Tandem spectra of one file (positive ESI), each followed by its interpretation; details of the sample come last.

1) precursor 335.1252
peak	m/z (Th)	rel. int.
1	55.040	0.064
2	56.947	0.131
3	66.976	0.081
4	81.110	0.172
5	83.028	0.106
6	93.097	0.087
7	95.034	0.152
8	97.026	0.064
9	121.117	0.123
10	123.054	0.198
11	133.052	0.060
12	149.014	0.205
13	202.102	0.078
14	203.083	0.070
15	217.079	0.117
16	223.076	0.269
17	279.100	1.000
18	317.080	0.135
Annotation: Tentative composition C19H20NaO4+. RT 15.7 min.

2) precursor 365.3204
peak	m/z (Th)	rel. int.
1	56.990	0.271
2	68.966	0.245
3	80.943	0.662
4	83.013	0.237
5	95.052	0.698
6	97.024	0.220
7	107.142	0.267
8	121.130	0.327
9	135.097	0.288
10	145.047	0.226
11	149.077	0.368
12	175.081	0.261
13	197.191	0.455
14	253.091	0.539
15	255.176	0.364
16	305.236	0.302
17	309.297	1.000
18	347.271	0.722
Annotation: Formula: undetermined. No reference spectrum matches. RT 15.7 min.

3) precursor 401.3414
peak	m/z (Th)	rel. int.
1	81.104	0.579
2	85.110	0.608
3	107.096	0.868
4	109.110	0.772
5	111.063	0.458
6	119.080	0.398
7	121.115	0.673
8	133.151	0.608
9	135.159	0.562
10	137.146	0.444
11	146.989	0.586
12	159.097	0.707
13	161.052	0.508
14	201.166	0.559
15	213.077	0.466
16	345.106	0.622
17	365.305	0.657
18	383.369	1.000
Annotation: Tentative composition C27H45O2+. Much of the strong signal is not assigned to this ion. RT 15.7 min.

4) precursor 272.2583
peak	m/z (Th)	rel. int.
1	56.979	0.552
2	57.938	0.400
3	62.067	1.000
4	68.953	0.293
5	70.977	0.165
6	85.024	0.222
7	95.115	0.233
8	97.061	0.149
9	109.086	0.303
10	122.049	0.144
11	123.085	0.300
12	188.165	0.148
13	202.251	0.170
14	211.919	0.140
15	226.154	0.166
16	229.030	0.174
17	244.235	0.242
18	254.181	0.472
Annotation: Tentative composition C16H34NO2+. Much of the strong signal is not assigned to this ion. RT 15.7 min.

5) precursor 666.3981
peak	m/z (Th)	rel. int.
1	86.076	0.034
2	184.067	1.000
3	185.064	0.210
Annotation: Tentative composition C32H61NO11P+. RT 15.7 min.

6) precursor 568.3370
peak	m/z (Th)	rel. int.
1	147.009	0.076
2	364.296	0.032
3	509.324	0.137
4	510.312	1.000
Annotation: Ion formula C28H52NNaO7P+; adduct and structure open. A better scan would help confirm this. RT 15.6 min.

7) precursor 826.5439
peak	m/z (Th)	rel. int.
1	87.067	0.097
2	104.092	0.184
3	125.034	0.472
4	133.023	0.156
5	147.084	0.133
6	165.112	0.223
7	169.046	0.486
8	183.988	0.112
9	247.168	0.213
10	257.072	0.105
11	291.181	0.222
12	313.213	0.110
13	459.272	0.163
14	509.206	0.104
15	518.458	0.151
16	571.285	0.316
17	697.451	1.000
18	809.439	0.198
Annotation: Formula: undetermined. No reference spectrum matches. RT 15.6 min.

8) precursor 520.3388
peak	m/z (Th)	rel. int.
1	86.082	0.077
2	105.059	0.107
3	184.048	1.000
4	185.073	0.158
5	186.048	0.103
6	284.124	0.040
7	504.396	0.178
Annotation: Tentative composition C26H51NO7P+. A better scan would help confirm this. Confidence 0.74. RT 15.7 min.
Assigned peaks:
284.124 C10H23NO6P+

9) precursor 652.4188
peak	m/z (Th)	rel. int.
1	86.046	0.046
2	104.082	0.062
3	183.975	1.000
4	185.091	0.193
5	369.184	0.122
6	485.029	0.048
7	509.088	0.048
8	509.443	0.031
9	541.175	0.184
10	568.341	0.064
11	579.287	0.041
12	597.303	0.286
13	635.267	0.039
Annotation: Tentative composition C32H63NO10P+. A better scan would help confirm this. RT 15.7 min.

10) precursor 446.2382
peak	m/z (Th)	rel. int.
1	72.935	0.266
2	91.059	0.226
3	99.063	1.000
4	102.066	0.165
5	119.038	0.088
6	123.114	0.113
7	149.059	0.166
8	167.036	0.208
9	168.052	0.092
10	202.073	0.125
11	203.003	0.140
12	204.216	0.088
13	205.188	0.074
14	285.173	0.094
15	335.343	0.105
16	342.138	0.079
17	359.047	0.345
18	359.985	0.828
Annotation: Formula: undetermined. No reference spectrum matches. RT 15.7 min.

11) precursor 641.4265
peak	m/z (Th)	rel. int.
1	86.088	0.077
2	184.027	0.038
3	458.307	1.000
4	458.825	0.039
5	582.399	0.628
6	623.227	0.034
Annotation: Tentative composition C32H63N2NaO7P+. This ion alone may not settle the call. RT 15.6 min.

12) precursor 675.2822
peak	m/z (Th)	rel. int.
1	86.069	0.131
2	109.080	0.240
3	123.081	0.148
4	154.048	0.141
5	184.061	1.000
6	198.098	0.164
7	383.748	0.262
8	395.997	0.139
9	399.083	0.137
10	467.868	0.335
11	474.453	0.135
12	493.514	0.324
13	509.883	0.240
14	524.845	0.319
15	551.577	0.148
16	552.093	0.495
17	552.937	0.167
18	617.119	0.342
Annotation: Tentative composition C33H50NaO9P2+. This ion alone may not settle the call. Much of the strong signal is not assigned to this ion. RT 15.6 min.

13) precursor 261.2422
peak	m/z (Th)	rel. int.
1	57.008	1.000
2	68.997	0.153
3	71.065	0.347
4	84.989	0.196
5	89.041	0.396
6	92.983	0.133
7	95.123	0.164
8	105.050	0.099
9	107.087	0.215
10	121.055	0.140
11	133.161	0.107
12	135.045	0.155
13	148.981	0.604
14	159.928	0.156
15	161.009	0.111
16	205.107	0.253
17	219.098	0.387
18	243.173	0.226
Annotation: Formula: undetermined. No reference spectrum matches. RT 15.6 min.

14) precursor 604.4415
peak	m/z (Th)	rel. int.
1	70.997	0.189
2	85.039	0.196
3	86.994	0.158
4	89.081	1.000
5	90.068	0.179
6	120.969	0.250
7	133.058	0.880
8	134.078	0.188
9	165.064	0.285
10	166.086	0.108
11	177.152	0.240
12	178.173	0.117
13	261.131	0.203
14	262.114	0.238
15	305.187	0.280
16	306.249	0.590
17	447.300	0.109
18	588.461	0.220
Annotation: Ion formula C32H62NO9+; adduct and structure open. A better scan would help confirm this. RT 15.7 min.

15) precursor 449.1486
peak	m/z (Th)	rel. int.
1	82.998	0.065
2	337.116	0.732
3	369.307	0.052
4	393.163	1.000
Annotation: Formula candidates: C21H26N2O7P+ (59% of fragment height). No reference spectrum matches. RT 15.7 min.

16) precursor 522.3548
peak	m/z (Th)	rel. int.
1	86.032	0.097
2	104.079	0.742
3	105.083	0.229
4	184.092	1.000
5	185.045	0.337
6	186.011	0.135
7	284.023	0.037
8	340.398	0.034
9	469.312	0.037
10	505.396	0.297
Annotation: Tentative composition C26H53NO7P+. A better scan would help confirm this. Much of the strong signal is not assigned to this ion. RT 15.6 min.

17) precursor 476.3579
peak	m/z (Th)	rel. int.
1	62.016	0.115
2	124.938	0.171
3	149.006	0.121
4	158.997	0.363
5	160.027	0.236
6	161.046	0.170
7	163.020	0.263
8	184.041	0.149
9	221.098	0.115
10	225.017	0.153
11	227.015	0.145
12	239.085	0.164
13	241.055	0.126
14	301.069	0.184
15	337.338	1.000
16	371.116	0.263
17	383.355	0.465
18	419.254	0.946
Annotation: Likely siloxane background ion. A better scan would help confirm this. Confidence 0.93. RT 15.7 min.

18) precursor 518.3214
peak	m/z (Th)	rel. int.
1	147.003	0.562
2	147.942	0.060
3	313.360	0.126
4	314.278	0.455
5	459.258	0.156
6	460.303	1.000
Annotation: Ion formula C24H50NNaO7P+; adduct and structure open. A better scan would help confirm this. Much of the strong signal is not assigned to this ion. RT 15.6 min.

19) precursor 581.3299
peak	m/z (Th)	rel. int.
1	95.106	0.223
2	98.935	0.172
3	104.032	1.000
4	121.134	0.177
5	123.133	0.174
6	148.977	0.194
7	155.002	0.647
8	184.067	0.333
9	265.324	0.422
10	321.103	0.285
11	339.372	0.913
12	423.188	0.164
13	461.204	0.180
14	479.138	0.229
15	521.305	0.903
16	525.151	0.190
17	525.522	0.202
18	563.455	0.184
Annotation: Formula: undetermined. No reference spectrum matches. RT 15.6 min.

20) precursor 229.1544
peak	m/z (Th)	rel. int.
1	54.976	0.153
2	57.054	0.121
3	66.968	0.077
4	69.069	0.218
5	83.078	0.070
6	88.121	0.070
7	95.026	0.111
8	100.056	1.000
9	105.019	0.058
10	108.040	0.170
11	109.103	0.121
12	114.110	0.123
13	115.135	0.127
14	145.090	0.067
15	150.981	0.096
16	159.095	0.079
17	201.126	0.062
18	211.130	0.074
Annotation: Tentative composition C11H21N2O3+. A better scan would help confirm this. RT 15.7 min.

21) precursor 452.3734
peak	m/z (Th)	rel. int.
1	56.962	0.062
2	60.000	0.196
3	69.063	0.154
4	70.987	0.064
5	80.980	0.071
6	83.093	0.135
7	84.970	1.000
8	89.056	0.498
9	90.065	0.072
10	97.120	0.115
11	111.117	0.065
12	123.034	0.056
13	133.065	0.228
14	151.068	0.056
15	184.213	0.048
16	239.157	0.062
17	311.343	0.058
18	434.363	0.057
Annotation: Tentative composition C27H50NO4+. RT 15.7 min.

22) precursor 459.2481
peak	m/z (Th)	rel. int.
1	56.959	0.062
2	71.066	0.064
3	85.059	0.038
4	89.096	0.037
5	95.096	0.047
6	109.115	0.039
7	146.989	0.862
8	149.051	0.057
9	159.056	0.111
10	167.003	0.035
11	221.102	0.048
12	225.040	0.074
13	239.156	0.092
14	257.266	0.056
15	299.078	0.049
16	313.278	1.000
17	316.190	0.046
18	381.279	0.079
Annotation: Tentative composition C21H41NaO7P+. RT 15.6 min.

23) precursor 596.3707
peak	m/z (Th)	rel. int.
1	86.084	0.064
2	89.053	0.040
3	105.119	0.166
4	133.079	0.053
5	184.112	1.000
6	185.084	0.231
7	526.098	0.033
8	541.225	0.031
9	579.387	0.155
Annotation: Lipid LPC 24:6 (C32H54NO7P, [M+H]+); chains and positions are not fixed. A better scan would help confirm this. Confidence 0.93. RT 15.7 min.
Assigned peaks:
184.112 C13H14N+

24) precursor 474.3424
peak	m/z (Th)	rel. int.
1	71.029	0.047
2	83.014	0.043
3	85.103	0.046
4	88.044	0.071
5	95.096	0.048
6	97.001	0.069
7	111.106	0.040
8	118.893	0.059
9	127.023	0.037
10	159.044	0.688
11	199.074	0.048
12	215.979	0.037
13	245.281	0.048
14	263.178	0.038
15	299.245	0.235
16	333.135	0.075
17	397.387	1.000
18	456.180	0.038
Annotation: Ion formula C25H48NO7+; adduct and structure open. A better scan would help confirm this. RT 15.6 min.

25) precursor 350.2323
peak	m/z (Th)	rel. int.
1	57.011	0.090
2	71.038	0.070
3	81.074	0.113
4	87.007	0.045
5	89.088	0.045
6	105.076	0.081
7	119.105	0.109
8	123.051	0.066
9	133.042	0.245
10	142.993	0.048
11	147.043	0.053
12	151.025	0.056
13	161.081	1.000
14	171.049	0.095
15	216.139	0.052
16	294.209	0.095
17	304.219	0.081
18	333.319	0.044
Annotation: Tentative composition C20H32NO4+. Confidence 0.85. RT 15.6 min.
Assigned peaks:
87.007 C3H3O3+
147.043 C9H7O2+
161.081 C7H13O4+ (C13H19N lost)

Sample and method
Source: Homo sapiens
Mass spectrometer: Orbitrap Eclipse
Material: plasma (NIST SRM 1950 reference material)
Method: MS/MS in quadrupole linear ion trap
Project: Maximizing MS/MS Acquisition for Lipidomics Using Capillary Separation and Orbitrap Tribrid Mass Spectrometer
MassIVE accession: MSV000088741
